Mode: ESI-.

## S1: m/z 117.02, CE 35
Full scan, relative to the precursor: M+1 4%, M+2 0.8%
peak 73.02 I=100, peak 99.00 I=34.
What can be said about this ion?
Ion formula probably C4H5O4-. This scan alone may not settle the call. Retention time: 709 s.

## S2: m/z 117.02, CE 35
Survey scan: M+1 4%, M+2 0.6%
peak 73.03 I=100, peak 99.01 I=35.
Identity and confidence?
C4H5O4-; most likely C4H6O4 as [M-H]-. No structure assigned. Retention time: 712 s.

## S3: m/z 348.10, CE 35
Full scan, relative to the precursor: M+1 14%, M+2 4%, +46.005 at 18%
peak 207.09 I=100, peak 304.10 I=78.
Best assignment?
[M-H]- of C16H19N3O4S; a weak lead is Ampicillin, CC1(C)SC2C(NC(=O)C(N)c3ccccc3)C(=O)N2C1C(=O)O or something close to it. This scan alone may not settle the call. Retention time: 712 s.
Ranked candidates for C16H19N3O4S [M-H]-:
0.56 Ampicillin, CC1(C)SC2C(NC(=O)C(N)c3ccccc3)C(=O)N2C1C(=O)O
0.06 CC1(C)SC2CN(NC(=O)Cc3ccccc3)C(=O)N2C1C(=O)O
0.06 Penicillin T, CC1(C)SC2C(NC(=O)Cc3ccc(N)cc3)C(=O)N2C1C(=O)O
0.04 cephradine, CC1=C(C(=O)O)N2C(=O)C(NC(=O)C(N)C3=CCC=CC3)C2SC1
0.28 none of these

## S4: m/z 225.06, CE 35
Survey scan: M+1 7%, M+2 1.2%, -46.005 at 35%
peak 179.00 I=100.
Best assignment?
Ion formula probably C7H13O8-. This scan alone may not settle the call. Retention time: 711 s.

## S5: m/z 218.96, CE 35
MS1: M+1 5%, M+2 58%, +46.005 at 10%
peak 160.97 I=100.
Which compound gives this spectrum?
Composition C8H5Cl2O3-; not identified further. This scan alone may not settle the call. Retention time: 710 s.

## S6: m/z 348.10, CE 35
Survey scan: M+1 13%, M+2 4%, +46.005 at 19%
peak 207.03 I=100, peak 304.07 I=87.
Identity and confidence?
[M-H]- of C16H19N3O4S; a weak lead is Ampicillin, CC1(C)SC2C(NC(=O)C(N)c3ccccc3)C(=O)N2C1C(=O)O or something close to it. This scan alone may not settle the call. Retention time: 710 s.
Ranked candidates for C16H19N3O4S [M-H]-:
0.56 Ampicillin, CC1(C)SC2C(NC(=O)C(N)c3ccccc3)C(=O)N2C1C(=O)O
0.06 CC1(C)SC2CN(NC(=O)Cc3ccccc3)C(=O)N2C1C(=O)O
0.06 Penicillin T, CC1(C)SC2C(NC(=O)Cc3ccc(N)cc3)C(=O)N2C1C(=O)O
0.04 cephradine, CC1=C(C(=O)O)N2C(=O)C(NC(=O)C(N)C3=CCC=CC3)C2SC1
0.28 none of these

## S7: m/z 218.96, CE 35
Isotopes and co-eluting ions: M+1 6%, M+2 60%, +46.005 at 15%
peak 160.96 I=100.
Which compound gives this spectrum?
Composition C8H5Cl2O3-; not identified further. Retention time: 711 s.

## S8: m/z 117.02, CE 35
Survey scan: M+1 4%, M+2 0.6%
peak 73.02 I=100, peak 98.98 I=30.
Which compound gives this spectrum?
Ion formula probably C4H5O4-. This scan alone may not settle the call. Retention time: 710 s.

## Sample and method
Listed for the study as a whole: Jatropha curcas, blank sample
Instrument: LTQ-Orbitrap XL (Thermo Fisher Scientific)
Run details: tissue: fruit; organism: Jatropha curcas; dev stage: stage 2
Project: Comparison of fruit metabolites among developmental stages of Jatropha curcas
